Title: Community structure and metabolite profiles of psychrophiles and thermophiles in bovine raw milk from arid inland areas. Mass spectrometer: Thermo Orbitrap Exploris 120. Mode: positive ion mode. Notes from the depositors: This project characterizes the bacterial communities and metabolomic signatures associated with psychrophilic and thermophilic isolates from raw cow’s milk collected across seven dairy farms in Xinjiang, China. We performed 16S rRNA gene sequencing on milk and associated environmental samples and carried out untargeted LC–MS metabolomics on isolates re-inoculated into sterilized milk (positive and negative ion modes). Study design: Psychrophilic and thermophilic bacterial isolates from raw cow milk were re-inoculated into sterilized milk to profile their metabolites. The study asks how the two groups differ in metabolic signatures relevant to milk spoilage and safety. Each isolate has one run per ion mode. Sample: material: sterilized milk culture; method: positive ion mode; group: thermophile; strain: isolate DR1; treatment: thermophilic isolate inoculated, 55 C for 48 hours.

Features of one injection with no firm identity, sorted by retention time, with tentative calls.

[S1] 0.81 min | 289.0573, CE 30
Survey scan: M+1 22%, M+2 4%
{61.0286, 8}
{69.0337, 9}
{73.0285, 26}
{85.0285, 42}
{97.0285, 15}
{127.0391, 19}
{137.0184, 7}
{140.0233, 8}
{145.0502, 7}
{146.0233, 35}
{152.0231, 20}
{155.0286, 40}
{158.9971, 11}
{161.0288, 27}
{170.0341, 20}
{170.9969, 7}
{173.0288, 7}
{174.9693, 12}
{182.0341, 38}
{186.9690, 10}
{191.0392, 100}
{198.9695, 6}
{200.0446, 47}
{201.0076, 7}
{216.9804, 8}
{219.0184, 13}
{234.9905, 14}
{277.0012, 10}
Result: Reads as multiply charged ion. This ion alone may not settle the call.

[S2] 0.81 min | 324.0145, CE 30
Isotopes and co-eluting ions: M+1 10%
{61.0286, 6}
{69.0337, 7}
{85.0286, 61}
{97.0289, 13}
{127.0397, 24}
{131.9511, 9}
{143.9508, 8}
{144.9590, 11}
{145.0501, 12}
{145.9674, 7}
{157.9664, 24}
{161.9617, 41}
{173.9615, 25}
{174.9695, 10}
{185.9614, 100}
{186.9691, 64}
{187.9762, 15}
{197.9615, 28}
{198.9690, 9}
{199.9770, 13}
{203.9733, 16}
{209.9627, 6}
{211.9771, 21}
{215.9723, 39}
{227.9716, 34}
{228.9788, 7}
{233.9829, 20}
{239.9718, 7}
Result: Reads as inorganic or metal-containing ion.

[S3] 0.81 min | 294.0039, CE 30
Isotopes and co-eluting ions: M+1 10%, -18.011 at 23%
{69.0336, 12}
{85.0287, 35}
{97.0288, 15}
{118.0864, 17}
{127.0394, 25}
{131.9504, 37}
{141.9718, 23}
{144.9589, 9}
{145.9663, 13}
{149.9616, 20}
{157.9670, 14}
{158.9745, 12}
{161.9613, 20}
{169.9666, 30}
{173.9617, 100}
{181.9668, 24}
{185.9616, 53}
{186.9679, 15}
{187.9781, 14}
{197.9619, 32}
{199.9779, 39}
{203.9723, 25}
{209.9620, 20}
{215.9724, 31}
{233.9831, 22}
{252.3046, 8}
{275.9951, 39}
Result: Reads as inorganic or metal-containing ion.

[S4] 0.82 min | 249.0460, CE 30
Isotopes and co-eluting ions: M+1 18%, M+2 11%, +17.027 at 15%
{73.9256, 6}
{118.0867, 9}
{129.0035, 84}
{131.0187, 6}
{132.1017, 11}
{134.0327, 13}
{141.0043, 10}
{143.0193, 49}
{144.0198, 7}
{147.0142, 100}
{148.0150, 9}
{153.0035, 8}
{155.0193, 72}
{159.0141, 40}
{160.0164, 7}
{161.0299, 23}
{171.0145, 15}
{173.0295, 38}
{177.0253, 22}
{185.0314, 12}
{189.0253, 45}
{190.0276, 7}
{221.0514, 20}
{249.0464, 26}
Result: Precursor loses CO to 221.0514, C2H4O2 to 189.0253.

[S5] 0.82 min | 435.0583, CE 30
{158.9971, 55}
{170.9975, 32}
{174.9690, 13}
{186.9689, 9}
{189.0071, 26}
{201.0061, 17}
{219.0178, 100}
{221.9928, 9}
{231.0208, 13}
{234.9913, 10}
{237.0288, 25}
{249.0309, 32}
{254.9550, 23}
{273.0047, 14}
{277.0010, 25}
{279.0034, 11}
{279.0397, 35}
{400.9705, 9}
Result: Reads as metal adduct ion.

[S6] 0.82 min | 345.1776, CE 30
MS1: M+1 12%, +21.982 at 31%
{118.0865, 100} C5H12NO2+
{121.2223, 5}
{197.5797, 4}
Result: Tentative composition C14H25N4O6+. A better scan would help confirm this.

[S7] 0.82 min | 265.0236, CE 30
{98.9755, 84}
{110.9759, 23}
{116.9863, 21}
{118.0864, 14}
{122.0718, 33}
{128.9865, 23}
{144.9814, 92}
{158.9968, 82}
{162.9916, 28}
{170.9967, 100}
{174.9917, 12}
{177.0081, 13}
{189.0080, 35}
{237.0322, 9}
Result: Reads as calcium adduct ion (CaC7H13O8+).

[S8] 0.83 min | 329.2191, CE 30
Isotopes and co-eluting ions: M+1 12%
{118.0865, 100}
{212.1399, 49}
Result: Formula candidates: C15H29N4O4+ 0.74. Top candidate: [M+H]+ of C15H28N4O4. Under C15H29N4O4+: fragments: 212.1399 C10H18N3O2+, 118.0865 C5H12NO2+.

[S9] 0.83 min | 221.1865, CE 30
{97.8948, 7}
{104.1073, 100} C5H14NO+
{122.1451, 7}
{174.0132, 6}
Result: Tentative composition C10H25N2O3+.

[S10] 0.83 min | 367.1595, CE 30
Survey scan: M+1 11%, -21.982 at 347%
{140.0686, 100} C5H11NNaO2+
Result: Tentative composition C14H24N4NaO6+. This ion alone may not settle the call.

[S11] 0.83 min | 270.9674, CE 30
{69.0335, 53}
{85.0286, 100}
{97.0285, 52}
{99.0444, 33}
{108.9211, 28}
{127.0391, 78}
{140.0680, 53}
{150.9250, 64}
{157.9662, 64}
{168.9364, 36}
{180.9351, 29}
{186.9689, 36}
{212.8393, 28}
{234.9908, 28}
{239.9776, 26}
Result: Reads as metal adduct ion.

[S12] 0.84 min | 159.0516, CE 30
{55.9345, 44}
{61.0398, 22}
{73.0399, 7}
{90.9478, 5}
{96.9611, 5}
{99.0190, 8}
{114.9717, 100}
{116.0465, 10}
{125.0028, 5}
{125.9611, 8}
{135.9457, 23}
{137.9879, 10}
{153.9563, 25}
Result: Tentative composition C4H7N4O3+. Some main peaks are unassigned, so the spectrum may be mixed.

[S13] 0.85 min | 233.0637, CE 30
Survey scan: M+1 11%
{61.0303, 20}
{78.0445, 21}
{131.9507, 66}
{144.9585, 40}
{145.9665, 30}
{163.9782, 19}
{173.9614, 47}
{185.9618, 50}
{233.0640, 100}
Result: Tentative composition C7H14NaO7+. This ion alone may not settle the call. Some main peaks are unassigned, so the spectrum may be mixed.

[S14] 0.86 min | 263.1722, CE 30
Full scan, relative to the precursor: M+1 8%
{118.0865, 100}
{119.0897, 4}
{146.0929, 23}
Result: Formula candidates: C10H23N4O4+ 0.74. Top candidate: [M+H]+ of C10H22N4O4. Under C10H23N4O4+: fragments: 146.0929 C5H12N3O2+, 118.0865 C5H12NO2+.

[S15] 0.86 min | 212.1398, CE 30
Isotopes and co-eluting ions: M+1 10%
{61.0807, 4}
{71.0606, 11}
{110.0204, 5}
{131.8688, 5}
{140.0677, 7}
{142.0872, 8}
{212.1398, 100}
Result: Composition C10H18N3O2+; not identified further. A better scan would help confirm this.

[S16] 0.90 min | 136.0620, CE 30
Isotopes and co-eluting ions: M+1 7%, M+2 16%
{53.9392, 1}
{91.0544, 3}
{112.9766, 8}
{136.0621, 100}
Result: Tentative composition C5H6N5+. Possibly formed in the source.

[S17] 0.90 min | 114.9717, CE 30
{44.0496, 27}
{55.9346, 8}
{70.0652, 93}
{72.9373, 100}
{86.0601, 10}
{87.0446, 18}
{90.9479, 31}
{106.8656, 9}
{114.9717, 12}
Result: Reads as iron adduct ion (FeC2H5NO+).

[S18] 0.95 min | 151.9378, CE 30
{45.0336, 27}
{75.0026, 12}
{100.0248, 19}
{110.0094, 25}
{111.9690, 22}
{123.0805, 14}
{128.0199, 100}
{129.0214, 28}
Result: No annotation. The spectrum may be mixed.

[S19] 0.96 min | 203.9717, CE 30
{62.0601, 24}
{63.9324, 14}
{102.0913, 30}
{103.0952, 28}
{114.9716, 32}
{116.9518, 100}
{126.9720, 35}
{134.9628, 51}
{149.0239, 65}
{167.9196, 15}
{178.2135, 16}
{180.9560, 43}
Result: Reads as inorganic or metal-containing ion. The spectrum may be mixed.
